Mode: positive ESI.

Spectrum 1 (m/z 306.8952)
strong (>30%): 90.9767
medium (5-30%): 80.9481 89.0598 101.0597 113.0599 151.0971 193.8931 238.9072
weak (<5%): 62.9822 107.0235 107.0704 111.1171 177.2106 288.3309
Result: Reads as inorganic or metal-containing ion. This scan alone may not settle the call. (p = 0.78). RT 449 s.

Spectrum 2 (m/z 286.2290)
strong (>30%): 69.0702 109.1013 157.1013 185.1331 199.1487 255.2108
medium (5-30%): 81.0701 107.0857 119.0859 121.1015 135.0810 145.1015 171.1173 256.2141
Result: Low-mass fragments fit 171.1173 C13H15+, 157.1013 C12H13+, 145.1015 C11H13+, 121.1015 C9H13+, 119.0859 C9H11+, 109.1013 C8H13+, 107.0857 C8H11+, 81.0701 C6H9+, 69.0702 C5H9+. RT 454 s.

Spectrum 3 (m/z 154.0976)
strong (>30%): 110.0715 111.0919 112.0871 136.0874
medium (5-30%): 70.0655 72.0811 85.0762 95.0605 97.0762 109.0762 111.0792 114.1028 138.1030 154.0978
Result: Tentatively N-Acetylhistamine, CC(=O)NCCc1c[nH]cn1 (C7H11N3O, [M+H]+). (p = 0.58). RT 490 s.
Assigned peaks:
  70.0655 C4H8N+
  72.0811 C4H10N+
  85.0762 C4H9N2+
  95.0605 C5H7N2+
  97.0762 C5H9N2+
  109.0762 C6H9N2+
  110.0715 C5H8N3+
  111.0919 C6H11N2+
  112.0871 C5H10N3+
  136.0874 C7H10N3+
  154.0978 C7H12N3O+ precursor
Candidates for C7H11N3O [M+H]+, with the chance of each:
  N-Acetylhistamine, CC(=O)NCCc1c[nH]cn1, p=0.58
  other, p=0.42

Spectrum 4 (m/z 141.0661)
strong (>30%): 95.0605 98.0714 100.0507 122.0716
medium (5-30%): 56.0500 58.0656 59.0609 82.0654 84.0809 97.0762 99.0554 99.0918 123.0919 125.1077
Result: Likely formula C6H8N2O2 ([M+H]+, ion C6H9N2O2+). RT 523 s.

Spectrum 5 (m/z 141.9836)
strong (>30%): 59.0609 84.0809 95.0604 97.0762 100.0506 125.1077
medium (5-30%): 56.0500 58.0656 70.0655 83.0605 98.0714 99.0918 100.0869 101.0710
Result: No annotation. RT 542 s.

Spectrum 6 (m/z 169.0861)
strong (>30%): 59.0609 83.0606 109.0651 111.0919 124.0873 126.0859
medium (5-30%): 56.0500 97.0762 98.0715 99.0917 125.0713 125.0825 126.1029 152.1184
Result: Best ion formula, uncertain: C9H13O3+. The call may need more than this one scan. Some main peaks are unassigned, so the spectrum may be mixed. RT 558 s.

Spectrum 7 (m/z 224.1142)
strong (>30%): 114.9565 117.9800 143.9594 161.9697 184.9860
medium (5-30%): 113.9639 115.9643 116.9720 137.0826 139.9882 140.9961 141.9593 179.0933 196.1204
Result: Best ion formula, uncertain: C9H14N5O2+. This ion alone may not settle the call. Some main peaks are unassigned, so the spectrum may be mixed. RT 574 s.

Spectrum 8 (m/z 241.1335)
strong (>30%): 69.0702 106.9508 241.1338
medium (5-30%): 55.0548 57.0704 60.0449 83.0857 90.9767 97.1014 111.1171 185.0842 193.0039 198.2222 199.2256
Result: Low-mass fragments fit 111.1171 C8H15+, 97.1014 C7H13+, 83.0857 C6H11+, 69.0702 C5H9+, 60.0449 C2H6NO+, 57.0704 C4H9+, 55.0548 C4H7+. RT 578 s.

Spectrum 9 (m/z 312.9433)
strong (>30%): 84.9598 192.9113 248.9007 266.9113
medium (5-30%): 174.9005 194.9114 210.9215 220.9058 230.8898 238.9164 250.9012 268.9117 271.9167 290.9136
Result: Reads as inorganic or metal-containing ion. (p = 0.80). RT 585 s.

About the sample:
Sample origin: Rattus norvegicus
Acquired on: Q Exactive
Sample: sex: male
Project: Nicotine Feeding Response Metabolomics
